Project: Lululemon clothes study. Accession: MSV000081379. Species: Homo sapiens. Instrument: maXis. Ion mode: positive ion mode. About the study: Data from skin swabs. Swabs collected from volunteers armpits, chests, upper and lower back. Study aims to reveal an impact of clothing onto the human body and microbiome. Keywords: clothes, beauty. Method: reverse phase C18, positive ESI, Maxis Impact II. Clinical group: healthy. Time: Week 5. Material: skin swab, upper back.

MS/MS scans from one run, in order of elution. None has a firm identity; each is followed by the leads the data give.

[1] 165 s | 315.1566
m/z 94.0666  13 / 179.0598  13 / 189.0911  16 [C12H13O2+] / 199.0727  15 / 211.0731  76 [C14H11O2+] / 211.1182  12 / 212.0804  19 / 213.0846  12 / 225.0900  40 [C15H13O2+] / 237.0901  24 [C16H13O2+] / 241.0874  16 [C15H13O3+] / 261.1220  17 / 266.0772  13 / 279.1377  100 [C19H19O2+] / 280.1416  32 / 297.1133  18 / 297.1496  37 [C19H21O3+] / 298.1544  24
-> Ion formula probably C19H23O4+. (p = 0.50).
Ranked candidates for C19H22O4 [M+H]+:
- 0.14 Oc1ccc2cc1-c1cc(ccc1O)CCC(O)CC(O)CC2
- 0.86 something else

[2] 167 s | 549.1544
m/z 181.0483  28 / 203.0681  24 / 267.1594  25 / 293.0706  25 [C7H17O12+] / 303.0859  24 / 305.1273  24 / 312.0968  27 / 321.1291  30 [C15H22NaO6+] / 325.9757  24 / 337.1099  35 / 365.0829  24 / 387.1392  25 [C19H24NaO7+] / 403.1512  28 / 406.1558  28 / 483.0669  24 / 526.9960  26 / 546.2091  44 / 549.1536  100 [precursor]
-> Ion formula probably C24H30NaO13+. Another ion of the same compound would help confirm this. (p = 0.72)

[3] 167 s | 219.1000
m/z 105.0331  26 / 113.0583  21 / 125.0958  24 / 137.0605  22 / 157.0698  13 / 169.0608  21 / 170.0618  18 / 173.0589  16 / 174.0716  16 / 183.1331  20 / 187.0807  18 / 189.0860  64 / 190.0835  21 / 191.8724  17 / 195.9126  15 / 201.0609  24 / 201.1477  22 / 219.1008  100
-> Composition C13H15O3+; not identified further. This scan alone may not settle the call.

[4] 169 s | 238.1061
m/z 97.1018  10 [C7H13+] / 105.0325  8 [C7H5O+] / 120.0802  100 [C8H10N+] / 129.0694  7 [C10H9+] / 166.0886  22 / 169.0635  9 / 173.0092  7 / 189.0846  11 / 192.1009  80 [C11H14NO2+] / 192.1356  12 / 196.0856  9 / 219.0560  10 / 219.1045  11 / 220.0967  16 [C12H14NO3+] / 221.1093  16 / 228.0749  8 / 235.1822  11 / 238.1079  49 [precursor]
-> Likely N-lactoyl-phenylalanine, CC(O)C(=O)NC(Cc1ccccc1)C(=O)O or a close isomer (C12H15NO4, [M+H]+). (p = 0.75).
Ranked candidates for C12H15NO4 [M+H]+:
- 0.43 N-lactoyl-phenylalanine, CC(O)C(=O)NC(Cc1ccccc1)C(=O)O
- 0.04 2-[(2-methoxyacetyl)amino]-3-phenylpropanoic acid, COCC(=O)NC(Cc1ccccc1)C(=O)O
- 0.53 something else

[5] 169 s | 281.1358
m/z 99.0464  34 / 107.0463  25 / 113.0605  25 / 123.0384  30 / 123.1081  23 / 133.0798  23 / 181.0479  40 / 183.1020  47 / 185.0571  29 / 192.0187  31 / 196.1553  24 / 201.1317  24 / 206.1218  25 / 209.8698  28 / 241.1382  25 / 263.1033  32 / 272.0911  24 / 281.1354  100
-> Ion formula probably C15H21O5+. This scan alone may not settle the call. Some main peaks are unassigned, so the spectrum may be mixed.

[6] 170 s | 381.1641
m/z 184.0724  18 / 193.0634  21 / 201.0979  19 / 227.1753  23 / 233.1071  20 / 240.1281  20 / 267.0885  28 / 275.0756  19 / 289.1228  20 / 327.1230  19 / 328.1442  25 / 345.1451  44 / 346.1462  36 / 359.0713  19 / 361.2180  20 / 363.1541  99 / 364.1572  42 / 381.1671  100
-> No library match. No confident formula. Neutral losses: H2O to 363.1541, 2 H2O to 345.1451.

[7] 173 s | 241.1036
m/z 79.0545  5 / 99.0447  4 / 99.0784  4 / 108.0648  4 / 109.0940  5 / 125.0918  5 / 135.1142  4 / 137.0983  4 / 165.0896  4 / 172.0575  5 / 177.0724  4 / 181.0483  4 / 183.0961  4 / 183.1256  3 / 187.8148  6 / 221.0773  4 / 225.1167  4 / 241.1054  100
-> Ion formula probably C10H18NaO5+. Another ion of the same compound would help confirm this.

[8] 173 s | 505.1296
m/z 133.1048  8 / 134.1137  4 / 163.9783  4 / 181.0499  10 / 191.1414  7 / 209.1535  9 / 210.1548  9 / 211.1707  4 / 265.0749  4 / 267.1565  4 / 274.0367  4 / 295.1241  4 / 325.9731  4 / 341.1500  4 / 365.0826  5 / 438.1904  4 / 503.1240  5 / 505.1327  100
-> Composition C22H26NaO12+; not identified further. Another ion of the same compound would help confirm this.

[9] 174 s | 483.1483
m/z 109.0691  7 / 176.0484  11 / 177.0380  7 [C6H9O6+] / 181.0499  100 [C9H9O4+] / 182.0526  13 / 188.1069  7 / 199.0601  9 [C9H11O5+] / 203.0715  8 [C12H11O3+] / 239.1374  10 / 265.1464  10 [C15H21O4+] / 267.1587  8 [C15H23O4+] / 283.0831  17 [C13H15O7+] / 283.1533  8 [C15H23O5+] / 326.0891  8 / 343.1054  18 [C15H19O9+] / 366.1419  10 / 403.1885  8 / 455.1727  9
-> [M+H]+ of C22H26O12; a weak lead is 4-Hydroxy-2-methoxyphenol 1-O-(6-O-syringoyl)glucoside, COc1cc(O)ccc1OC1OC(COC(=O)c2cc(OC)c(O)c(OC)c2)C(O)C(O)C1O or something close to it. Class: Tannins. This scan alone may not settle the call. (p = 0.51).
Ranked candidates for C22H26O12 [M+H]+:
- 0.19 4-Hydroxy-2-methoxyphenol 1-O-(6-O-syringoyl)glucoside, COc1cc(O)ccc1OC1OC(COC(=O)c2cc(OC)c(O)c(OC)c2)C(O)C(O)C1O
- 0.16 COc1cc(OC2OC(COC(=O)c3cc(OC)c(O)c(OC)c3)C(O)C(O)C2O)ccc1O
- 0.65 something else

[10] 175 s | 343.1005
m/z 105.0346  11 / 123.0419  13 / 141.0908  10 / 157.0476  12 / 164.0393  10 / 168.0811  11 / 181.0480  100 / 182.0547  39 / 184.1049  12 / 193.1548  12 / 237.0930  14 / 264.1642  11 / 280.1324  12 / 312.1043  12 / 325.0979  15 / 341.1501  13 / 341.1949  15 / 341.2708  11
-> Ion formula probably C15H19O9+. This scan alone may not settle the call. Some main peaks are unassigned, so the spectrum may be mixed.

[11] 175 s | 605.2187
m/z 189.0501  14 [C9H10NaO3+] / 225.0954  16 [C8H17O7+] / 229.0748  15 / 265.1004  19 / 267.0820  13 / 287.0846  14 / 296.0138  14 / 311.0497  13 / 365.1956  20 / 375.0726  13 / 443.1640  31 [C22H28NaO8+] / 444.1670  20 / 467.7963  14 / 477.0810  14 / 540.4537  18 / 542.7339  16 / 566.0985  15 / 605.2236  100 [precursor]
-> [M+Na]+ of C28H38O13; a weak lead is Lyoniresinol 9'-glucoside, COc1cc(C2c3c(cc(OC)c(O)c3OC)CC(CO)C2COC2OC(CO)C(O)C(O)C2O)cc(OC)c1O or something close to it. This scan alone may not settle the call. (p = 0.66).
Ranked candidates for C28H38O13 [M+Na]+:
- 0.38 Lyoniresinol 9'-glucoside, COc1cc(C2c3c(cc(OC)c(O)c3OC)CC(CO)C2COC2OC(CO)C(O)C(O)C2O)cc(OC)c1O
- 0.62 something else

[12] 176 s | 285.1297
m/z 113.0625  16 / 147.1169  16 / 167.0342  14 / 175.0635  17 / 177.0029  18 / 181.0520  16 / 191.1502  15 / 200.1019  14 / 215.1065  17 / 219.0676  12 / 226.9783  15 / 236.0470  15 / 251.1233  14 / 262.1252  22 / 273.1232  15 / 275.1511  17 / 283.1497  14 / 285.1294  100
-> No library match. No confident formula.

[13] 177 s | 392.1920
m/z 139.0682  23 / 151.0756  21 [C9H11O2+] / 177.0914  26 [C11H13O2+] / 181.0477  22 / 189.0936  25 / 190.0834  23 [C6H12N3O4+] / 193.0880  32 / 207.0805  19 [C15H11O+] / 212.0912  18 / 232.0983  37 [C13H14NO3+] / 250.1170  21 / 260.1457  100 / 261.1565  23 [C10H21N4O4+] / 262.1460  18 [C15H20NO3+] / 285.1168  18 [C11H17N4O5+] / 331.1483  19 / 372.0982  23 / 392.1879  23
-> Likely formula C18H25N5O5 ([M+H]+, ion C18H26N5O5+). Class: Purine nucleosides. This scan alone may not settle the call. (p = 0.90).
Ranked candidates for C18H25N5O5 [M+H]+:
- 0.17 CCCCCC(O)c1cnc2c3ncn(C4OC(CO)C(O)C4O)c3ncn12 (in silico)
- 0.10 CCCCCC(O)C#Cc1nc(N)c2ncn(C3OC(CO)C(O)C3O)c2n1
- 0.73 something else

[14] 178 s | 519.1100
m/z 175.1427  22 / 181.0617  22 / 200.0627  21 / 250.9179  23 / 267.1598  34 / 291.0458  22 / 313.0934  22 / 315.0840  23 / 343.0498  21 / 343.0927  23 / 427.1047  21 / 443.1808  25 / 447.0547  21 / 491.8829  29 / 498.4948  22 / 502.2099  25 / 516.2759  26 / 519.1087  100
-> Ion formula probably C22H24NaO13+. Another ion of the same compound would help confirm this.

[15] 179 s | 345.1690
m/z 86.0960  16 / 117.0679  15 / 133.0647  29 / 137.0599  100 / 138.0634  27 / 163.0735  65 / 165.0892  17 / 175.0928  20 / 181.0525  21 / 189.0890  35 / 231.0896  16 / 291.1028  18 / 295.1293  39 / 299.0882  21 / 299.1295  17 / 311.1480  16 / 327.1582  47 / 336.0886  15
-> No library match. No confident formula. Neutral losses: H2O to 327.1582, C2H6O to 299.1295. Fragments with one fitting formula: 86.0960 C5H12N+.

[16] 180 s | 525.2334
m/z 137.0598  59 [C8H9O2+] / 163.0746  48 [C10H11O2+] / 167.0834  12 / 181.0498  43 [C9H9O4+] / 181.0844  18 [C10H13O3+] / 221.1273  15 / 264.1102  23 / 267.1568  49 [C15H23O4+] / 272.1255  13 / 295.1351  12 / 309.1464  29 / 327.0629  13 / 327.1588  100 [C20H23O4+] / 328.1660  23 / 345.1662  19 [C20H25O5+] / 346.1750  15 / 375.2384  12 / 408.7128  13
-> Ion formula probably C26H37O11+. (p = 0.60).
Ranked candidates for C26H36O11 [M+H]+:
- 0.19 COc1cc(CC(CO)C(CO)Cc2ccc(OC3OC(CO)C(O)C(O)C3O)c(OC)c2)ccc1O
- 0.16 Secoisolariciresinol monoglucoside, COc1cc(CC(CO)C(COC2OC(CO)C(O)C(O)C2O)Cc2ccc(O)c(OC)c2)ccc1O
- 0.65 something else

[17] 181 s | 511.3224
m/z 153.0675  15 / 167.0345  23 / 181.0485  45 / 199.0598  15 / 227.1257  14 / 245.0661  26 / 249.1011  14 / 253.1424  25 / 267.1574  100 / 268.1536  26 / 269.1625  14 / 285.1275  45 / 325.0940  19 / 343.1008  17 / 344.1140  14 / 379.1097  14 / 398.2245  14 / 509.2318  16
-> Composition C26H48NaO8+; not identified further. This scan alone may not settle the call.

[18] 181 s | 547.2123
m/z 94.0434  8 / 121.0990  8 / 225.1192  8 / 245.0619  14 / 265.0938  8 [C10H17O8+] / 267.1546  27 [C13H24NaO4+] / 282.1524  9 / 283.1445  8 / 285.1303  100 / 286.1303  19 / 301.0949  9 [C13H17O8+] / 307.1527  9 / 309.1418  9 / 319.1067  19 / 337.1042  10 [C18H18NaO5+] / 483.7154  8 / 545.2646  15 / 547.2150  37 [precursor]
-> Ion formula probably C26H36NaO11+. Another ion of the same compound would help confirm this. (p = 0.59)

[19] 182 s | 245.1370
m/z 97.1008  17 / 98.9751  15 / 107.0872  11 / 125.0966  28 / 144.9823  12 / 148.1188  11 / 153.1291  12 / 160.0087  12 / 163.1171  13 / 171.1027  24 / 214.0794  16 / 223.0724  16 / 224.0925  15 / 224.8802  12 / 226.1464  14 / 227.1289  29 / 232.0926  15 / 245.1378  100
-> Ion formula probably C12H21O5+. This scan alone may not settle the call.

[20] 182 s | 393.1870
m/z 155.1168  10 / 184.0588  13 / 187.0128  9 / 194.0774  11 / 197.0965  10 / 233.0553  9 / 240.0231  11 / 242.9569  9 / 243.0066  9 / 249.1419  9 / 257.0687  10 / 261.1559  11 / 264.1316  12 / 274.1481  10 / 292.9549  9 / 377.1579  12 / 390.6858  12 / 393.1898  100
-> Ion formula probably C19H30NaO7+. Another ion of the same compound would help confirm this.

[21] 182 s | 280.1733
m/z 105.0366  8 / 113.0592  100 [C6H9O2+] / 113.1113  6 / 114.0640  15 / 117.0765  6 / 117.0937  6 / 123.0794  7 [C8H11O+] / 189.1102  10 [C9H17O4+] / 217.1121  6 / 227.0206  6 / 227.0506  6 / 239.0645  6 / 245.1405  7 [C12H21O5+] / 247.1655  6 / 259.0073  6 / 261.1237  7 / 263.1479  47 [C12H23O6+] / 264.1512  7
-> Ion formula probably C12H26NO6+. This scan alone may not settle the call. (p = 0.75)

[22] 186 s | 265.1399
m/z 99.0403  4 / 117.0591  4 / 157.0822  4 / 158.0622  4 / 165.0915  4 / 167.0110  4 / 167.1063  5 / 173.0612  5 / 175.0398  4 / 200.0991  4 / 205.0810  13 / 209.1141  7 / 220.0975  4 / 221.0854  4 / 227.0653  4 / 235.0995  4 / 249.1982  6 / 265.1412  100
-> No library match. No confident formula.

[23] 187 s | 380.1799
m/z 97.0991  15 / 107.0771  9 / 112.0504  9 [C4H6N3O+] / 125.0943  17 / 172.1079  18 [C7H14N3O2+] / 179.0835  10 / 181.0343  9 / 189.1121  39 [C9H17O4+] / 190.1149  43 / 191.1159  10 / 194.0813  11 [C10H12NO3+] / 211.0891  16 / 241.0977  9 / 248.1393  100 [C13H18N3O2+] / 249.1348  29 [C11H21O6+] / 261.0655  11 / 321.1753  9 / 380.1853  17 [precursor]
-> [M+H]+ of C18H25N3O6, probably CCCCCC(=O)Cc1cnc2ccn(C3OC(CO)C(O)C3O)c(=O)n12. Class: Pyrimidine nucleosides. This scan alone may not settle the call. (p = 0.71).
Ranked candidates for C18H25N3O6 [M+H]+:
- 0.71 CCCCCC(=O)Cc1cnc2ccn(C3OC(CO)C(O)C3O)c(=O)n12
- 0.29 something else

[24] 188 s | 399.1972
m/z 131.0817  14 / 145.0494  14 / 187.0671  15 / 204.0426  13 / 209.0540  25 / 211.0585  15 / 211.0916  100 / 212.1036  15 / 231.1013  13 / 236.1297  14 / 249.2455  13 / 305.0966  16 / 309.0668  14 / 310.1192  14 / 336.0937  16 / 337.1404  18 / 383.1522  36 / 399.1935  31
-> Ion formula probably C18H32NaO8+. Another ion of the same compound would help confirm this. Some main peaks are unassigned, so the spectrum may be mixed.

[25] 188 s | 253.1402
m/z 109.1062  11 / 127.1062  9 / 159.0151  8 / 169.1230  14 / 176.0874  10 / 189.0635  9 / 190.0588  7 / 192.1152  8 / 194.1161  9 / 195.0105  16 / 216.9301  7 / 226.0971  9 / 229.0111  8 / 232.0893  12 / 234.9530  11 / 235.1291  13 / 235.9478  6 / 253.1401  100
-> Ion formula probably C12H22NaO4+. This scan alone may not settle the call.
